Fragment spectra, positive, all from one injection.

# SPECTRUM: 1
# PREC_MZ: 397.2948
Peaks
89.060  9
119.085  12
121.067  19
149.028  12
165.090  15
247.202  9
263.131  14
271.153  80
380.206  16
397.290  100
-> Fragments with one fitting formula: 119.085 C9H11+, 89.060 C4H9O2+. Ranked ion formulas (unconfirmed): C23H41O5+ 0.29. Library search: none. Observed at 1.6 min.

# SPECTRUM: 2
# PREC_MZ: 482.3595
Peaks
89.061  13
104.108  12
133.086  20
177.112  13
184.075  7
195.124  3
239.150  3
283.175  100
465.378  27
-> Best ion formula, uncertain: C24H53NO6P+. Observed at 2.0 min.

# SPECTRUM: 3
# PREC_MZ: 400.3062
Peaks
57.073  7
89.060  9
121.066  24 (C8H9O+)
133.084  9
165.091  17 (C10H13O2+)
271.155  100 (C14H23O5+)
277.212  10
300.159  8
383.279  85 (C22H39O5+ (NH3 lost))
400.306  65 (C22H42NO5+ precursor)
-> Tentatively Triton X-45(n=4), CC(C)(C)CC(C)(C)c1ccc(OCCOCCOCCOCCO)cc1 (C22H38O5, [M+NH4]+). Class: Benzene and substituted derivatives. (p = 0.69). Observed at 1.3 min.
Ranked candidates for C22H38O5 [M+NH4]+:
  Triton X-45(n=4), CC(C)(C)CC(C)(C)c1ccc(OCCOCCOCCOCCO)cc1: 0.69
  CCCCCC(C)(C)c1ccc(OCCOCCOCCOCCO)cc1: 0.03
  something else: 0.28

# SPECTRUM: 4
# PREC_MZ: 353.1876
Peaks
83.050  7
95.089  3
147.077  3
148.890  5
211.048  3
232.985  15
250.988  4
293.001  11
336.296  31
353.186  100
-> Fragments with one fitting formula: 83.050 C5H7O+. No formula scored well. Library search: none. Observed at 2.1 min.

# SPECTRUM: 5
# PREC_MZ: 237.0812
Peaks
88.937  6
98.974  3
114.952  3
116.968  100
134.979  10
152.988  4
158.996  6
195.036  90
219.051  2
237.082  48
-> Probably not a sample metabolite as such: calcium adduct ion, CaC8H21O3S+. (p = 0.93). Observed at 2.0 min.

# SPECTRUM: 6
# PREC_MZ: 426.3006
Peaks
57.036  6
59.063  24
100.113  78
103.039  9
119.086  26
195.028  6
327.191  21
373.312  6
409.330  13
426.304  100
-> Fragments with one fitting formula: 119.086 C9H11+, 103.039 C4H7O3+, 100.113 C6H14N+. No formula scored well. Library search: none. Observed at 1.6 min.

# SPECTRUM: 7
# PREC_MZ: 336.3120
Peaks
89.061  29
133.087  9
151.097  100 (C6H15O4+)
301.287  4
319.287  44 (C18H39O4+ (NH3 lost))
-> Likely Triethylene Glycol Monododecyl Ether, CCCCCCCCCCCCOCCOCCOCCO or a close isomer (C18H38O4, [M+NH4]+). Class: Organooxygen compounds. (p = 0.70). Observed at 2.0 min.
Ranked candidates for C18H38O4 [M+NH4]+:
  Triethylene Glycol Monododecyl Ether, CCCCCCCCCCCCOCCOCCOCCO: 0.70
  2-[2-[2-(10-methylundecoxy)ethoxy]ethoxy]ethanol, CC(C)CCCCCCCCCOCCOCCOCCO: 0.06
  2-[2-[2-(3-methylundecoxy)ethoxy]ethoxy]ethanol, CCCCCCCCC(C)CCOCCOCCOCCO: 0.05
  2-[2-[2-(9-methylundecoxy)ethoxy]ethoxy]ethanol, CCC(C)CCCCCCCCOCCOCCOCCO: 0.04
  2-[2-[2-(5-methylundecoxy)ethoxy]ethoxy]ethanol, CCCCCCC(C)CCCCOCCOCCOCCO: 0.03
  something else: 0.12

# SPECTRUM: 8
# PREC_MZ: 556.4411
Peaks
89.061  5 (C4H9O2+)
133.086  10 (C6H13O3+)
177.112  6 (C8H17O4+)
221.139  2 (C10H21O5+)
371.229  44 (C16H35O9+)
498.348  9
503.412  3
521.422  9
539.423  9
556.443  100 (C28H62NO9+ precursor)
-> [M+NH4]+ of C28H58O9; a weak lead is Octaethylene glycol monododecyl ether, CCCCCCCCCCCCOCCOCCOCCOCCOCCOCCOCCOCCO or something close to it. Class: Organooxygen compounds. (p = 0.60). Observed at 1.6 min.
Ranked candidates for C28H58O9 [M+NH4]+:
  Octaethylene glycol monododecyl ether, CCCCCCCCCCCCOCCOCCOCCOCCOCCOCCOCCOCCO: 0.60
  CCCCCCCCCCC(C)OCCOCCOCCOCCOCCOCCOCCOCCO (in silico): 0.03
  something else: 0.37

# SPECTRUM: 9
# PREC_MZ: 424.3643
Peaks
89.061  16
133.087  25
151.097  2
177.112  7
195.123  3
239.150  100 (C10H23O6+)
407.257  3
407.336  44 (C22H47O6+ (NH3 lost))
424.364  63 (C22H50NO6+ precursor)
-> Likely Laureth-5, CCCCCCCCCCCCOCCOCCOCCOCCOCCO or a close isomer (C22H46O6, [M+NH4]+). Class: Organooxygen compounds. (p = 0.78). Observed at 1.8 min.
Ranked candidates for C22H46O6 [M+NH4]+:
  Laureth-5, CCCCCCCCCCCCOCCOCCOCCOCCOCCO: 0.78
  CCCCCCCCCCC(C)OCCOCCOCCOCCOCCO: 0.04
  something else: 0.18

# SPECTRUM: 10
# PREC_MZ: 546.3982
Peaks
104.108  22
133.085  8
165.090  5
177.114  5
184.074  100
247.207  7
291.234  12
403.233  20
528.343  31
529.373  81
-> Neutral losses: NH3 to 529.373. Fragments with one fitting formula: 104.108 C5H14NO+. No formula scored well. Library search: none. Observed at 1.6 min.

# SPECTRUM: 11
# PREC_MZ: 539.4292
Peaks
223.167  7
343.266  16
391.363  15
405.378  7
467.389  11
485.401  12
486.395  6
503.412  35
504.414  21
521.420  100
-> Neutral losses: H2O to 521.420, 2 H2O to 503.412, 3 H2O to 485.401. No formula scored well. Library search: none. Observed at 1.6 min.

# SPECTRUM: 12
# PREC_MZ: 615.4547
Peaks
89.061  17
133.086  36
134.089  10
177.113  15
178.114  6
221.138  7
372.232  8
415.254  71
416.257  100 (C23H37NaO5+•)
598.459  25 (C36H63NaO5+•)
-> Best ion formula, uncertain: C36H64NaO6+. This ion alone may not settle the call. (p = 0.72). Observed at 2.0 min.

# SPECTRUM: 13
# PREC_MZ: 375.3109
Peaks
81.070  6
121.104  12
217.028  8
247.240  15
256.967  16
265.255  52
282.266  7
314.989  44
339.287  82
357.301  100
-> Best ion formula, uncertain: C21H43O5+. This ion alone may not settle the call. Observed at 1.3 min.

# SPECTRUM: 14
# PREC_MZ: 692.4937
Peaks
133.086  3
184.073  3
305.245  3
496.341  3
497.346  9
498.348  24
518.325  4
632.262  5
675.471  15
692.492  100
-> Neutral losses: NH3 to 675.471. No formula scored well. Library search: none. Observed at 1.6 min.

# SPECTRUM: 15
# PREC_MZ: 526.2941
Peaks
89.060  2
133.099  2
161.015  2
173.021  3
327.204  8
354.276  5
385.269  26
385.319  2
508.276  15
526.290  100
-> Best ion formula, uncertain: C27H45NO7P+. Observed at 1.3 min.

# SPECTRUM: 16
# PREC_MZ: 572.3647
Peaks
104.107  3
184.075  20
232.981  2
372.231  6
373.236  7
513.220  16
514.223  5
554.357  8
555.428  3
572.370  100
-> Neutral losses: H2O to 554.357. Fragments with one fitting formula: 104.107 C5H14NO+. No formula scored well. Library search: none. Observed at 1.9 min.

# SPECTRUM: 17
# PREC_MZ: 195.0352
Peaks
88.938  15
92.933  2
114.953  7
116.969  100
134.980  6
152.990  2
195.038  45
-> Likely inorganic or metal-containing ion. (p = 0.80). Observed at 2.0 min.

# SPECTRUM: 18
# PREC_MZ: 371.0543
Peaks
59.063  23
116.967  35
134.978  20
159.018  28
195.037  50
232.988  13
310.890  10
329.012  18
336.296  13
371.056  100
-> Likely metal adduct ion. A better scan would help confirm this. (p = 0.74). Observed at 1.4 min.

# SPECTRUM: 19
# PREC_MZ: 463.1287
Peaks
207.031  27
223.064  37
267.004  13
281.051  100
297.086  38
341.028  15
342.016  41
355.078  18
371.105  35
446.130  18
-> Likely siloxane background ion. (p = 0.95). Observed at 2.2 min.

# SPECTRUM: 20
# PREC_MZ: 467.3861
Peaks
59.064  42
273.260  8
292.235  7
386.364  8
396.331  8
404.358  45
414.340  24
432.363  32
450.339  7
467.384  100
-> No formula scored well. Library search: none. Observed at 2.0 min.

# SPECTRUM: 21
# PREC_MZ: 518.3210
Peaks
86.098  1 (C5H12N+)
146.982  7 (C2H5NaO4P+)
313.273  12 (C19H37O3+)
459.246  31 (C21H41NaO7P+ (C3H9N lost))
518.320  100 (C24H50NNaO7P+ precursor)
-> A weak lead: LPC 16:0, C24H50NO7P, [M+Na]+. (p = 0.63). Observed at 1.5 min.

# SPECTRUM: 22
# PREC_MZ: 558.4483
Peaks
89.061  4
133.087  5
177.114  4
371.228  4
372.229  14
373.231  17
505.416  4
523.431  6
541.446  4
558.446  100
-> Best ion formula, uncertain: C28H62NO9+. What was isolated is the M+2 isotope of that ion. Observed at 1.7 min.

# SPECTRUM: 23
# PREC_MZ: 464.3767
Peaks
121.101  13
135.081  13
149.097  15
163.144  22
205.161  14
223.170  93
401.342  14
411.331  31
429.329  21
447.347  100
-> Fragments with one fitting formula: 163.144 C7H19N2O2+, 149.097 C10H13O+, 135.081 C9H11O+, 121.101 C9H13+. No formula scored well. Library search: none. Observed at 1.7 min.

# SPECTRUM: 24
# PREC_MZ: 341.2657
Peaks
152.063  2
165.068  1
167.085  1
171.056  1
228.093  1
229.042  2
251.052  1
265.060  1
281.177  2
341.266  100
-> The ion is C18H38NaO4+. This ion alone may not settle the call. Observed at 2.0 min.

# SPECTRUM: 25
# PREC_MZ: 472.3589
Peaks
89.060  7
121.064  7 (C8H9O+)
165.090  6 (C10H13O2+)
209.122  5
261.225  5
315.180  37 (C16H27O6+)
455.253  4
455.301  3
455.335  52
472.362  100 (C26H50NO6+ precursor)
-> Best ion formula, uncertain: C26H50NO6+. A better scan would help confirm this. (p = 0.52). Observed at 1.9 min.

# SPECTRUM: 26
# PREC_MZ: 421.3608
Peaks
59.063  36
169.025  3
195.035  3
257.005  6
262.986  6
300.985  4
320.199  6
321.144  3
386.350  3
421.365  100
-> Best ion formula, uncertain: C22H49N2O5+. This ion alone may not settle the call. Observed at 1.9 min.

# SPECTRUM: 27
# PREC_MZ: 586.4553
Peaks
89.061  5 (C4H9O2+)
133.085  5
177.113  4 (C8H17O4+)
199.206  1 (C13H27O+)
243.230  2
287.258  1 (C17H35O3+)
371.227  1 (C16H35O9+)
415.255  19 (C18H39O10+)
569.428  15 (C29H61O10+ (NH3 lost))
586.450  100 (C29H64NO10+ precursor)
-> [M+NH4]+ of C29H60O10; a weak lead is CCCCCCCCCCCOCCOCCOCCOCCOCCOCCOCCOCCOCCO or something close to it. Class: Organooxygen compounds. (p = 0.50). Observed at 1.4 min.
Ranked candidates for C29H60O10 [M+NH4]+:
  CCCCCCCCCCCOCCOCCOCCOCCOCCOCCOCCOCCOCCO: 0.24
  CCCCCCCCCC(C)OCCOCCOCCOCCOCCOCCOCCOCCOCCO (in silico): 0.05
  something else: 0.71

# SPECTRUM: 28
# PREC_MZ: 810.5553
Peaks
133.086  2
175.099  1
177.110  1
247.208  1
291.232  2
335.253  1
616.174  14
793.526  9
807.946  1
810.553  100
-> Likely formula C41H76O14 ([M+NH4]+, ion C41H80NO14+). Observed at 1.4 min.

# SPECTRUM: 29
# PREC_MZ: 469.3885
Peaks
111.117  7 (C8H15+)
151.112  7 (C10H15O+)
263.238  10 (C18H31O+)
291.233  21
349.349  13 (C24H45O+)
397.351  20
405.374  6 (C27H49O2+ (CH2O2 + H2O lost))
415.358  85 (C28H47O2+ (3 H2O lost))
433.369  95 (C28H49O3+ (2 H2O lost))
469.390  100 (C28H53O5+ precursor)
-> Likely formula C28H52O5 ([M+H]+, ion C28H53O5+). (p = 0.84). Observed at 1.6 min.

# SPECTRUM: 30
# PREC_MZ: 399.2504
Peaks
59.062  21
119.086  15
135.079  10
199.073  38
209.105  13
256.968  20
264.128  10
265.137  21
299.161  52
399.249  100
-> Tentatively Tri(butoxyethyl)phosphate, CCCCOCCOP(=O)(OCCOCCCC)OCCOCCCC (C18H39O7P, [M+H]+). Observed at 1.3 min.

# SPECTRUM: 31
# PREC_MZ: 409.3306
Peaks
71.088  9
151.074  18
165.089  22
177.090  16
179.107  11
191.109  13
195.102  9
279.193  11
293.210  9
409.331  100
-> Best ion formula, uncertain: C25H45O4+. A better scan would help confirm this. Observed at 2.0 min.

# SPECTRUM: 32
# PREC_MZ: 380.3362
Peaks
89.060  20
133.086  22
151.097  5 (C6H15O4+)
177.114  6
195.122  100 (C8H19O5+)
320.198  16
363.310  77 (C20H43O5+ (NH3 lost))
380.337  32 (C20H46NO5+ precursor)
-> Likely 3,6,9,12-Tetraoxatetracosan-1-ol, CCCCCCCCCCCCOCCOCCOCCOCCO or a close isomer (C20H42O5, [M+NH4]+). Class: Organooxygen compounds. (p = 0.79). Observed at 1.9 min.
Ranked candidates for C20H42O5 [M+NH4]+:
  3,6,9,12-Tetraoxatetracosan-1-ol, CCCCCCCCCCCCOCCOCCOCCOCCO: 0.79
  2-[2-[2-[2-(3-methylundecoxy)ethoxy]ethoxy]ethoxy]ethanol, CCCCCCCCC(C)CCOCCOCCOCCOCCO: 0.04
  something else: 0.17

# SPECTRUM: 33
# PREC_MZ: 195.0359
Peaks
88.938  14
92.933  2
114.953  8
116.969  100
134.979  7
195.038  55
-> Likely inorganic or metal-containing ion. (p = 0.80). Observed at 1.6 min.

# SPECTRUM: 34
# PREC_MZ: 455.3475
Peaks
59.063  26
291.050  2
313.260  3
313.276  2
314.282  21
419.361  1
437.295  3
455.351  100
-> Best ion formula, uncertain: C25H47N2O5+. This ion alone may not settle the call. Observed at 1.7 min.

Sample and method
Source: Homo sapiens
Sample: method: positive mode QTOF; material: fasted plasma; clinical group: bipolar disorder (type I)
Study: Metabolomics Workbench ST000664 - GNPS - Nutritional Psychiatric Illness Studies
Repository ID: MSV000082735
